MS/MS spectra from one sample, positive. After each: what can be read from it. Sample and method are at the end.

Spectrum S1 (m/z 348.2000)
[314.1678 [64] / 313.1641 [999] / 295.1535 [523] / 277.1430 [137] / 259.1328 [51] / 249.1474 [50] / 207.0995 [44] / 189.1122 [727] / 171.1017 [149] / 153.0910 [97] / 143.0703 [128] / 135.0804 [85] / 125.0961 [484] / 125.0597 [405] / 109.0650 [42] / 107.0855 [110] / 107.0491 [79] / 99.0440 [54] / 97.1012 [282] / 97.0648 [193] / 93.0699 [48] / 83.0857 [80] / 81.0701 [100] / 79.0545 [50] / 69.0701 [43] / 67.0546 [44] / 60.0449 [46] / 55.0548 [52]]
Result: Tentative composition C16H30NO7+. Elutes at 3.3 min.
Peak formulas, by exact mass: m/z 313.1641 C16H25O6+ loss of H2O + NH3; m/z 295.1535 C16H23O5+ loss of 2 H2O + NH3; m/z 277.1430 C16H21O4+ loss of H9NO3; m/z 259.1328 C16H19O3+ loss of H11NO4; m/z 249.1474 C15H21O3+ loss of CH9NO4; m/z 189.1122 C9H17O4+; m/z 171.1017 C9H15O3+; m/z 153.0910 C9H13O2+; m/z 143.0703 C7H11O3+; m/z 125.0597 C7H9O2+; m/z 109.0650 C7H9O+; m/z 107.0855 C8H11+; m/z 107.0491 C7H7O+; m/z 99.0440 C5H7O2+; m/z 97.1012 C7H13+; m/z 97.0648 C6H9O+; m/z 93.0699 C7H9+; m/z 83.0857 C6H11+; m/z 81.0701 C6H9+; m/z 79.0545 C6H7+; m/z 69.0701 C5H9+; m/z 67.0546 C5H7+; m/z 55.0548 C4H7+

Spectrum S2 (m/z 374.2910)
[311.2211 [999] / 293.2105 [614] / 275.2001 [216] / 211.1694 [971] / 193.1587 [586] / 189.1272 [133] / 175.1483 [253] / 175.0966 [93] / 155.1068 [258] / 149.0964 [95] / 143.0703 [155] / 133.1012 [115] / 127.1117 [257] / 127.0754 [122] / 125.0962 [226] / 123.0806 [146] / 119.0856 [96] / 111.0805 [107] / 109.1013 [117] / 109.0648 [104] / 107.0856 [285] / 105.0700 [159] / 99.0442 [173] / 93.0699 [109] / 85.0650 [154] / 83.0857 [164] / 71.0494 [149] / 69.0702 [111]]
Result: Tentative formulas, best first: C20H40NO5+ (score 0.82, explains 100%). If C20H40NO5+: fragment formulas: 311.2211 C18H31O4+, 293.2105 C18H29O3+, 275.2001 C18H27O2+, 211.1694 C13H23O2+, 193.1587 C13H21O+, 189.1272 C13H17O+, 175.1483 C13H19+, 175.0966 C8H15O4+, 155.1068 C9H15O2+, 149.0964 C10H13O+, 143.0703 C7H11O3+, 127.1117 C8H15O+, 127.0754 C7H11O2+, 119.0856 C9H11+, 111.0805 C7H11O+, 109.1013 C8H13+, 109.0648 C7H9O+, 107.0856 C8H11+, 105.0700 C8H9+, 99.0442 C5H7O2+, 93.0699 C7H9+, 85.0650 C5H9O+, 83.0857 C6H11+, 71.0494 C4H7O+, 69.0702 C5H9+. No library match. Elutes at 3.3 min.

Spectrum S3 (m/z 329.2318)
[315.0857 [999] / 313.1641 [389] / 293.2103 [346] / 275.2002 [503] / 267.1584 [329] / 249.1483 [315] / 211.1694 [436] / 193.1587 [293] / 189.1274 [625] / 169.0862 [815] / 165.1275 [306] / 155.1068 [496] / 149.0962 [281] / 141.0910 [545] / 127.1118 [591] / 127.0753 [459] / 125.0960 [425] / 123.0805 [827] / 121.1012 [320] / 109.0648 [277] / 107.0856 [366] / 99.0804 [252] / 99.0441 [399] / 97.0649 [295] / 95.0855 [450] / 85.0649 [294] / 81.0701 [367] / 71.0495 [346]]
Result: The ion is C18H33O5+. A better scan would help confirm this. Elutes at 3.3 min.
Peak formulas, by exact mass: m/z 293.2103 C18H29O3+ loss of 2 H2O; m/z 275.2002 C18H27O2+ loss of 3 H2O; m/z 267.1584 C15H23O4+ loss of C3H10O; m/z 249.1483 C15H21O3+ loss of C3H12O2; m/z 211.1694 C13H23O2+; m/z 193.1587 C13H21O+; m/z 169.0862 C9H13O3+; m/z 165.1275 C11H17O+; m/z 155.1068 C9H15O2+; m/z 149.0962 C10H13O+; m/z 141.0910 C8H13O2+; m/z 127.1118 C8H15O+; m/z 127.0753 C7H11O2+; m/z 109.0648 C7H9O+; m/z 107.0856 C8H11+; m/z 99.0804 C6H11O+; m/z 99.0441 C5H7O2+; m/z 97.0649 C6H9O+; m/z 95.0855 C7H11+; m/z 85.0649 C5H9O+; m/z 81.0701 C6H9+; m/z 71.0495 C4H7O+

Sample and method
Sample origin: Homo sapiens
Instrument: Q Exactive
Study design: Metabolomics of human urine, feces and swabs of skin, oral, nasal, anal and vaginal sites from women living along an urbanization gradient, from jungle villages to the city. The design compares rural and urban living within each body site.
Method: C18 positive ESI, Q Exactive
Material: oral cavity
Clinical group: healthy
Extract: ethanol-water (9:1)
Title: Amerindians UrbanizationGradient
